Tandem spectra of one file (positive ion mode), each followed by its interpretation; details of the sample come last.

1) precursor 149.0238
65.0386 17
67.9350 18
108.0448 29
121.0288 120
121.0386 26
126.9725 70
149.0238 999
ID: Ion formula C8H5O3+; adduct and structure open. May be an in-source fragment. Retention 3.9 min. Collision energy 30.

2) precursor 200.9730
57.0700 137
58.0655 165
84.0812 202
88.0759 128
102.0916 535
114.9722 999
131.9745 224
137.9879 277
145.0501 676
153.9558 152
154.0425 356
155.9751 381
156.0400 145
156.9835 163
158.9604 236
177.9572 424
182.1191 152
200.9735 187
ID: Reads as inorganic or metal-containing ion. A better scan would help confirm this. Retention 3.9 min. Collision energy 30.

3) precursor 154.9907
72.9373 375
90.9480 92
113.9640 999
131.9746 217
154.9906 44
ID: Reads as inorganic or metal-containing ion. Retention 3.9 min. Collision energy 30.

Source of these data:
Mass spectrometer: Thermo Orbitrap Exploris 120
Group: thermophile
Material: sterilized milk culture
Method: positive ion mode
Treatment: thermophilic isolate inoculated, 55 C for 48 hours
Strain: isolate GR1
Run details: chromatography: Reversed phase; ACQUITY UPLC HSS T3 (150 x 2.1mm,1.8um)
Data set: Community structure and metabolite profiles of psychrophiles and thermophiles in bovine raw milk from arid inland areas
